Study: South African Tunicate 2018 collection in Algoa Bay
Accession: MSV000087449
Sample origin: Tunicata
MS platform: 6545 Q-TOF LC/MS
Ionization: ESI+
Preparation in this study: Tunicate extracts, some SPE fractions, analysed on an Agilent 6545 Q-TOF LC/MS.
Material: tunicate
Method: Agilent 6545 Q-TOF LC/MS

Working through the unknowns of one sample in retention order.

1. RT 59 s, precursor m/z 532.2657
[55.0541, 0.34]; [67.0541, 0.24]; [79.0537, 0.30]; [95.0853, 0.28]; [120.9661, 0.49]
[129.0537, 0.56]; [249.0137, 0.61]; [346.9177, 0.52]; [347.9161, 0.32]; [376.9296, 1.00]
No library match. Formula: undetermined. Fragments with one fitting formula: 95.0853 C7H11+, 79.0537 C6H7+, 67.0541 C5H7+, 55.0541 C4H7+.

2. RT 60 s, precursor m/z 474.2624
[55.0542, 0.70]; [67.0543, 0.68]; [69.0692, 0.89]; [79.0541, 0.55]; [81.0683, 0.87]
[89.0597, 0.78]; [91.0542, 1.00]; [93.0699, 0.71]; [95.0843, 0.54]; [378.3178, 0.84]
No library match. Formula: undetermined. Fragments with one fitting formula: 93.0699 C7H9+, 91.0542 C7H7+, 89.0597 C4H9O2+, 69.0692 C5H9+, 55.0542 C4H7+. Possible markers: 91.0542 (benzyl or tropylium), 89.0597 (polyethylene glycol unit).

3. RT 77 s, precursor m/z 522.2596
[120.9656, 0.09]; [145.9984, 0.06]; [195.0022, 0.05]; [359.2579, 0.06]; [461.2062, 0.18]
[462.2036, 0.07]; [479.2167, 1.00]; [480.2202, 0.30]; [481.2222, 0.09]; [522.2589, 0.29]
A weak lead: LPE 20:5, C25H42NO7P, [M+Na]+.

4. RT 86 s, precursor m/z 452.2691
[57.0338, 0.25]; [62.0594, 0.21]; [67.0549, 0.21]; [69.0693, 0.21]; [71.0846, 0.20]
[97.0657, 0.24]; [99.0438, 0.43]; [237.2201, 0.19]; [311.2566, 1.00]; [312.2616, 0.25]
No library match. Formula candidates: C21H42NO7S+, score 0.08. Fragments with one fitting formula: 71.0846 C5H11+, 69.0693 C5H9+, 67.0549 C5H7+, 62.0594 C2H8NO+, 57.0338 C3H5O+.

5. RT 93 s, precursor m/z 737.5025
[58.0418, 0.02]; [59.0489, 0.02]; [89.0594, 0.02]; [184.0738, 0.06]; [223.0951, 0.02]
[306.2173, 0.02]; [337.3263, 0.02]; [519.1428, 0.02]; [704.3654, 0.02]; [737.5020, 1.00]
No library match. Formula: undetermined. Fragments with one fitting formula: 89.0594 C4H9O2+, 59.0489 C3H7O+. Possible markers: 89.0594 (polyethylene glycol unit).

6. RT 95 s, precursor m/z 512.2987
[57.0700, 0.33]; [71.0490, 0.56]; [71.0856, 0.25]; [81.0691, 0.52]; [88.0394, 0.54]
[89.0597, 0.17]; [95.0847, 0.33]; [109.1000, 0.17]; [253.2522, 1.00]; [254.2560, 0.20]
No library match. Formula candidates: C23H47NO9P+, score 0.38; C28H43NNaO6+, score 0.10. Fragments with one fitting formula: 95.0847 C7H11+, 88.0394 C3H6NO2+, 81.0691 C6H9+, 71.0856 C5H11+, 57.0700 C4H9+.

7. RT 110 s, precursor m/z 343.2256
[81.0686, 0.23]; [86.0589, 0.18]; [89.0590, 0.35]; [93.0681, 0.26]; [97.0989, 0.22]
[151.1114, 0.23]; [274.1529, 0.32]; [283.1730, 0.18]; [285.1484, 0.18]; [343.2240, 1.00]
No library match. Formula: undetermined. Fragments with one fitting formula: 89.0590 C4H9O2+. Possible markers: 89.0590 (polyethylene glycol unit).

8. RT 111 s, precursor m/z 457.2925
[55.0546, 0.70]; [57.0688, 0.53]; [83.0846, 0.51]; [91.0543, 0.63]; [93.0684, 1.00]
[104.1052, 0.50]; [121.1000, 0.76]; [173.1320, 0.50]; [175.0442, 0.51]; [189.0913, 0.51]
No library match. Formula: undetermined. Fragments with one fitting formula: 173.1320 C13H17+, 91.0543 C7H7+, 83.0846 C6H11+, 55.0546 C4H7+. Possible markers: 91.0543 (benzyl or tropylium).

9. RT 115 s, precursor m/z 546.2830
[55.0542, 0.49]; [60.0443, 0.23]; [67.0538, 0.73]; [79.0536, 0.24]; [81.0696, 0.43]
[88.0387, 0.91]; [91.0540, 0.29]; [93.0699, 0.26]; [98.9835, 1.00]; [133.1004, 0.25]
Main product ions: 98.9835 H4O4P+, 88.0387 C3H6NO2+. Tentative composition C26H45NO9P+.

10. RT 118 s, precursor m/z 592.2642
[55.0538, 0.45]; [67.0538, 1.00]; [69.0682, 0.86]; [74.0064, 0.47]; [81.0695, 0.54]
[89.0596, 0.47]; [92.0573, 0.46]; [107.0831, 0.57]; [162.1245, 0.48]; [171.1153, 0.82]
A weak lead: LPS 22:6, C28H44NO9P, [M+Na]+. This ion alone may not settle the call.

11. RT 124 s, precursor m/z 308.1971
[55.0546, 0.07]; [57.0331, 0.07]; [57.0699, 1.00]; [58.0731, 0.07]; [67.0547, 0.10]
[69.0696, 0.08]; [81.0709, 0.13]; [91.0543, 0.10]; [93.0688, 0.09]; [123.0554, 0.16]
Peaks explained: 123.0554 C6H7N2O+, 93.0688 C7H9+, 91.0543 C7H7+, 69.0696 C5H9+, 67.0547 C5H7+, 57.0699 C4H9+. Tentative composition C16H26N3O3+.

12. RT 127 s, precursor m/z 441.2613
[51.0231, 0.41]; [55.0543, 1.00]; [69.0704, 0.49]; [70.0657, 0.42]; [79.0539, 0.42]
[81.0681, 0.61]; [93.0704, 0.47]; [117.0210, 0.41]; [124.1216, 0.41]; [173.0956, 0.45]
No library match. Formula: undetermined. Fragments with one fitting formula: 93.0704 C7H9+, 79.0539 C6H7+, 70.0657 C4H8N+, 69.0704 C5H9+, 55.0543 C4H7+. Possible markers: 70.0657 (proline immonium).

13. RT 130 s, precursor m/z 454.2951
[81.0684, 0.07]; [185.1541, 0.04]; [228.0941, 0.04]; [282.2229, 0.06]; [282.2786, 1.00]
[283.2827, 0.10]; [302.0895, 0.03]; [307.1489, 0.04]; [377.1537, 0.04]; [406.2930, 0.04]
Tentative composition C21H45NO7P+. This scan alone may not settle the call.

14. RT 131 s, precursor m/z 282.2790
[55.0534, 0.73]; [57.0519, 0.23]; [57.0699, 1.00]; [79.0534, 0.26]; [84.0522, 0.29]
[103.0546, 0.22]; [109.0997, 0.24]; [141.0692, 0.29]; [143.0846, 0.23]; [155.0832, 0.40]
Tentative composition C18H36NO+.

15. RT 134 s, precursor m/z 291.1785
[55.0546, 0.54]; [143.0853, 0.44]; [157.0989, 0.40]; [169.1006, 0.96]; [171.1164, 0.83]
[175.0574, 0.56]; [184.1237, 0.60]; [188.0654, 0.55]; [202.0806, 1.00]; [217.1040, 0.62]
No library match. Formula candidates: C18H27OS+, score 0.20. Fragments with one fitting formula: 171.1164 C13H15+, 143.0853 C11H11+, 55.0546 C4H7+.

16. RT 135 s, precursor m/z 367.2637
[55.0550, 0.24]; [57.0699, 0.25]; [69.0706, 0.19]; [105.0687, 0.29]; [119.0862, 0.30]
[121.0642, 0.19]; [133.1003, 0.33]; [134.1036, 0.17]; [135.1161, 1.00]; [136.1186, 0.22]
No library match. Formula: undetermined. Fragments with one fitting formula: 135.1161 C10H15+, 133.1003 C10H13+, 119.0862 C9H11+, 57.0699 C4H9+, 55.0550 C4H7+.

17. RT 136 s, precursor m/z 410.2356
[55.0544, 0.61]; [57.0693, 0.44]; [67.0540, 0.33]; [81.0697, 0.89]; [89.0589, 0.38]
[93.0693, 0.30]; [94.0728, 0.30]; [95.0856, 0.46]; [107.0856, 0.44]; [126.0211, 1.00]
Tentative composition C16H37NNaO9+. This ion alone may not settle the call.

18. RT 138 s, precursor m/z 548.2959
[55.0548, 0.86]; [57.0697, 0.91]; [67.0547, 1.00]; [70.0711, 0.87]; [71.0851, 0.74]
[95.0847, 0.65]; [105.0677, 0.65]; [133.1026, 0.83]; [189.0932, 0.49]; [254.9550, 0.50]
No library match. Formula: undetermined. Fragments with one fitting formula: 95.0847 C7H11+, 71.0851 C5H11+, 67.0547 C5H7+, 57.0697 C4H9+, 55.0548 C4H7+.

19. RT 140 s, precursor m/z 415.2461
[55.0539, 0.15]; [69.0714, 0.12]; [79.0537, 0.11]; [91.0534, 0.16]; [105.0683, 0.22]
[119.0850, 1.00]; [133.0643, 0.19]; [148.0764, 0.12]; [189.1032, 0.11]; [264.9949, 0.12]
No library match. Formula: undetermined. Fragments with one fitting formula: 119.0850 C9H11+, 91.0534 C7H7+, 79.0537 C6H7+, 55.0539 C4H7+. Possible markers: 91.0534 (benzyl or tropylium).

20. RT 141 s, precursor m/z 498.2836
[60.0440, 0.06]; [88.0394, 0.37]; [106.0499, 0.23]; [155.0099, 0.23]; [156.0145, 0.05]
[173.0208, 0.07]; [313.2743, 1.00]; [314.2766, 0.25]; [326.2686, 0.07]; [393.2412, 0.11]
Likely the lipid LPS 16:0 (C22H44NO9P, [M+H]+).

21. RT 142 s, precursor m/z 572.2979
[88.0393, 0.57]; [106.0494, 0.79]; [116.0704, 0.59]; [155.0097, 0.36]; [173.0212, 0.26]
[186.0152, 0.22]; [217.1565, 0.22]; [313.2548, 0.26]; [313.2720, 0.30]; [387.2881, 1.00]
Likely the lipid LPS 22:5 (C28H46NO9P, [M+H]+).

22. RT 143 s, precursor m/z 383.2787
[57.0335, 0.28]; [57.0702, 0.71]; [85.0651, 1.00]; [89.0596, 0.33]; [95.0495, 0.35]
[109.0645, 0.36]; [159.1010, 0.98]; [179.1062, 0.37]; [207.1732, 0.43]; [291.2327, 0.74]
Tentative composition C22H39O5+.
Possible structures for C22H38O5 [M+H]+ (probability): 4% CCCCCCCCCCCCCC=C1CC(CO)(COC(C)=O)OC1=O; 4% CC(C)CC(=O)OCC1(CO)CC(=CCC(CC(C)C)CC(C)C)C(=O)O1; 4% 4-O-acetyl hygrophorone A14, CCCCCCCCCCCCCCC(O)C1(O)C(=O)C=CC1OC(C)=O; 88% not listed

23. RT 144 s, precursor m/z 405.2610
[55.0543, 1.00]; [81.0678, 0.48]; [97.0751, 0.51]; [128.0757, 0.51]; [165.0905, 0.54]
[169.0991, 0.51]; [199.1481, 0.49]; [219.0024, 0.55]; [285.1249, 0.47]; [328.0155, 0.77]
[M+Na]+ of C22H38O5; best candidate, uncertain: misoprostol, CCCCC(C)(O)CC=CC1C(O)CC(=O)C1CCCCCCC(=O)OC.

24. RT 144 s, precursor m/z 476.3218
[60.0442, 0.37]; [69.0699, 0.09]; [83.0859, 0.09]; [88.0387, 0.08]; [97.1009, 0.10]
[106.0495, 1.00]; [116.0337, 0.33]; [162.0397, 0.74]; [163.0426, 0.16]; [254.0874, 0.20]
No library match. Formula: undetermined. Fragments with one fitting formula: 116.0337 C4H6NO3+, 106.0495 C3H8NO3+, 97.1009 C7H13+, 83.0859 C6H11+, 60.0442 C2H6NO+.

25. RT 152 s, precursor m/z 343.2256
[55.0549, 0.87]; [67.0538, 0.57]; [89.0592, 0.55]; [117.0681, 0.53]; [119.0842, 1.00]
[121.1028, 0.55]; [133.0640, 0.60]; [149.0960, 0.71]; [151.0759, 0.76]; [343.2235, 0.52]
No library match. Formula: undetermined. Fragments with one fitting formula: 151.0759 C9H11O2+, 89.0592 C4H9O2+, 67.0538 C5H7+, 55.0549 C4H7+. Possible markers: 89.0592 (polyethylene glycol unit).

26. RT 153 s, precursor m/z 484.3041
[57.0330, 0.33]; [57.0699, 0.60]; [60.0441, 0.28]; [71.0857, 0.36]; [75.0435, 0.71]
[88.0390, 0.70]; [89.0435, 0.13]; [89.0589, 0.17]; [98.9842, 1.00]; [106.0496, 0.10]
Likely the lipid LPS O-16:0 (C22H46NO8P, [M+H]+).

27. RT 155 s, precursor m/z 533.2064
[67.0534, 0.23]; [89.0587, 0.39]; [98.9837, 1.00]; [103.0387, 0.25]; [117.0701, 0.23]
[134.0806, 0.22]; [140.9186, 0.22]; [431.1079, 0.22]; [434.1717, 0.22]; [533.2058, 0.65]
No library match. Formula: undetermined. Fragments with one fitting formula: 134.0806 C5H12NO3+, 117.0701 C9H9+, 103.0387 C4H7O3+, 89.0587 C4H9O2+, 67.0534 C5H7+. Possible markers: 89.0587 (polyethylene glycol unit).

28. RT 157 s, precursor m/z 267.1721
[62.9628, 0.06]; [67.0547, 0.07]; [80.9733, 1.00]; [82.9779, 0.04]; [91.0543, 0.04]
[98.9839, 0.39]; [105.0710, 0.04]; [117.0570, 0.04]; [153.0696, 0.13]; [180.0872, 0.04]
Fragment formulas: 98.9839 H4O4P+, 80.9733 H2O3P+. [M+H]+ of C12H27O4P; best candidate, uncertain: Tributyl phosphate, CCCCOP(=O)(OCCCC)OCCCC. Likely class: Organic phosphoric acids and derivatives.
Possible structures for C12H27O4P [M+H]+ (probability): 56% Tributyl phosphate, CCCCOP(=O)(OCCCC)OCCCC; 21% Triisobutyl phosphate, CC(C)COP(=O)(OCC(C)C)OCC(C)C; 23% not listed

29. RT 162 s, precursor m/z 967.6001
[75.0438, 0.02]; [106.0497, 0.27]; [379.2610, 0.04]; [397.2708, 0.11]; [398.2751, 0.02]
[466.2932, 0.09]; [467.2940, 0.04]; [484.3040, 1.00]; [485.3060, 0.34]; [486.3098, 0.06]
A weak lead: LPS O-16:0, C22H46NO8P, [2M+H]+. This ion alone may not settle the call.

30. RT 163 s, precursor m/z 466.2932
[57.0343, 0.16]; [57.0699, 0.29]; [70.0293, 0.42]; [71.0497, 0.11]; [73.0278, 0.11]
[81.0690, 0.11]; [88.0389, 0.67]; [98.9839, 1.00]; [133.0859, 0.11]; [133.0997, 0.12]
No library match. Formula candidates: C22H45NO7P+, score 0.67. If right, neutral C22H44NO7P, [M+H]+. Fragments with one fitting formula: 88.0389 C3H6NO2+, 71.0497 C4H7O+, 70.0293 C3H4NO+, 57.0699 C4H9+, 57.0343 C3H5O+.
